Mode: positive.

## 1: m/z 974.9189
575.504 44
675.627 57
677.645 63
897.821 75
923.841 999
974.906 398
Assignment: The ion is C62H120NO6+. A better scan would help confirm this. Much of the strong signal is not assigned to this ion. RT = 11.6 min

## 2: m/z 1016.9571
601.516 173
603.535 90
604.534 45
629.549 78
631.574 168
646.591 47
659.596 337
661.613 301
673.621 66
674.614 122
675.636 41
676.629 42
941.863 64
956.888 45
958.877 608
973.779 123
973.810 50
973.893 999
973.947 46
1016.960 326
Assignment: Best ion formula, uncertain: C65H126NO6+. RT = 11.2 min

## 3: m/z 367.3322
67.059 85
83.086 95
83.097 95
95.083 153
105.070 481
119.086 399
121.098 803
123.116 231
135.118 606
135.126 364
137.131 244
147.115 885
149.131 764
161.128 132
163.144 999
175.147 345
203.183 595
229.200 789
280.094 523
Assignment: Small ions: 135.118 C10H15+, 123.116 C9H15+, 119.086 C9H11+, 105.070 C8H9+, 83.086 C6H11+. No formula scored well. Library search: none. RT = 10.4 min

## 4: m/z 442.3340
59.050 94
88.113 92
102.128 94
117.089 57
175.133 95 C9H19O3+
233.173 73 C12H25O4+
357.143 50
425.309 999 C21H45O8+ (loss of NH3)
442.338 985 precursor
Assignment: [M+NH4]+ of C21H44O8; probably PPG (7), CC(O)COC(C)COC(C)COC(C)COC(C)COC(C)COC(C)CO or a near isomer. Class: Organooxygen compounds. Estimated probability 0.77. RT = 12.7 min.
Structure candidates for C21H44O8 [M+NH4]+, most likely first: PPG (7), CC(O)COC(C)COC(C)COC(C)COC(C)COC(C)COC(C)CO (20%) | CC(O)COCC(C)OCC(C)OCC(C)OCC(C)OCC(C)OCC(C)O (7%) | OCCCOCCCOCCCOCCCOCCCOCCCOCCCO (6%) | other (67%)

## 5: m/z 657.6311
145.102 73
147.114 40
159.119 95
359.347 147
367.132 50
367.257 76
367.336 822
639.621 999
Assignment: Neutral losses: H2O to 639.621. Ranked ion formulas (unconfirmed): C43H81N2O2+ (score 0.94, explains 32%). Under C43H81N2O2+: fragment formulas: 639.621 C43H79N2O+, 145.102 C11H13+. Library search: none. RT = 9.3 min

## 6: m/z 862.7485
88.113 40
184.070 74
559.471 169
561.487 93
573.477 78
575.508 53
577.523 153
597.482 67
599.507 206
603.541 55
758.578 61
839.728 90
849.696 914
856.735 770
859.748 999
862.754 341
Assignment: Best ion formula, uncertain: C53H100NO7+. Another ion of the same compound would help confirm this. Much of the strong signal is not assigned to this ion. RT = 10.0 min

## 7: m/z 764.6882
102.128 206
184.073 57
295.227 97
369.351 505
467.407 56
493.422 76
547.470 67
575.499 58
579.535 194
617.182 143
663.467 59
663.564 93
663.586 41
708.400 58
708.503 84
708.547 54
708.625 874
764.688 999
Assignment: Neutral losses: C4H8 to 708.625. Small ions: 102.128 C6H16N+. No formula scored well. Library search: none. RT = 9.5 min

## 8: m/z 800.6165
184.073 473 C5H15NO4P+
760.582 123 C42H83NO8P+ (loss of C3H4)
782.676 75
788.614 999
Assignment: Best ion formula, uncertain: C45H87NO8P+. RT = 8.1 min

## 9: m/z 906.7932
563.504 410 C36H67O4+
565.519 126 C36H69O4+
575.503 127 C37H67O4+
577.518 254 C37H69O4+
589.518 365 C38H69O4+
603.534 153 C39H71O4+
862.785 999
Assignment: Best ion formula, uncertain: C59H104NO5+. Another ion of the same compound would help confirm this. Estimated probability 0.54. RT = 10.6 min

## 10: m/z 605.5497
279.110 39
313.272 186 C19H37O3+
341.309 31
415.241 25
529.461 87
565.553 550 C37H73O3+ (loss of HNaO)
583.563 115
600.426 37
600.466 156
600.510 59
600.596 32
605.546 999 precursor
Assignment: Best ion formula, uncertain: C37H74NaO4+. RT = 9.0 min

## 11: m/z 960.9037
102.128 152
934.794 279
946.879 999 C60H116NO6+ (loss of CH2)
960.897 562 precursor
Assignment: Best ion formula, uncertain: C61H118NO6+. Estimated probability 0.80. RT = 10.7 min

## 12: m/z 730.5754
589.556 999 C39H73O3+
605.315 111
730.575 879 precursor
Assignment: Best ion formula, uncertain: C41H81NO7P+. Class: Glycerophospholipids. Estimated probability 0.87. RT = 7.5 min

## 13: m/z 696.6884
161.133 48 C12H17+
293.211 101
297.281 41 C19H37O2+
311.222 122
325.311 51 C21H41O2+
369.352 999 C27H45+
370.357 123
581.541 361
648.653 108
666.606 544
678.675 398 C44H88NO3+ (loss of H2O)
Assignment: C44H90NO4+; most likely C44H89NO4 as [M+H]+. No structure assigned. Class: Sphingolipids. Estimated probability 0.77. RT = 9.2 min

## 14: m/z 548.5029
107.048 65
149.059 384 C9H9O2+
163.110 97
167.069 216 C9H11O3+
419.351 846 C27H47O3+
451.363 57
468.391 136
475.415 999 C31H55O3+ (loss of C4H11N)
489.254 45
531.405 118
531.475 124 C35H63O3+ (loss of NH3)
548.504 773 precursor
Assignment: [M+NH4]+ of C35H62O3; probably Irganox 1076, CCCCCCCCCCCCCCCCCCOC(=O)CCc1cc(C(C)(C)C)c(O)c(C(C)(C)C)c1 or a near isomer. Class: Fatty Acyls. Estimated probability 0.76. RT = 14.2 min.
Structure candidates for C35H62O3 [M+NH4]+, most likely first: Irganox 1076, CCCCCCCCCCCCCCCCCCOC(=O)CCc1cc(C(C)(C)C)c(O)c(C(C)(C)C)c1 (76%) | octadecyl 3-(2,3-ditert-butyl-4-hydroxyphenyl)propanoate, CCCCCCCCCCCCCCCCCCOC(=O)CCc1ccc(O)c(C(C)(C)C)c1C(C)(C)C (3%) | other (21%)

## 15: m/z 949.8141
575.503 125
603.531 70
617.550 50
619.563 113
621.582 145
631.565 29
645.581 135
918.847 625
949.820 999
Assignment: Best ion formula, uncertain: C60H110NaO6+. Another ion of the same compound would help confirm this. RT = 11.0 min

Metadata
Species: Mus musculus
Preparation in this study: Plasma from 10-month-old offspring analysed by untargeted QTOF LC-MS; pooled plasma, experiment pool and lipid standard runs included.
Material: plasma
Treatment: maternal control diet plus BPA
Time: 10 months
Study: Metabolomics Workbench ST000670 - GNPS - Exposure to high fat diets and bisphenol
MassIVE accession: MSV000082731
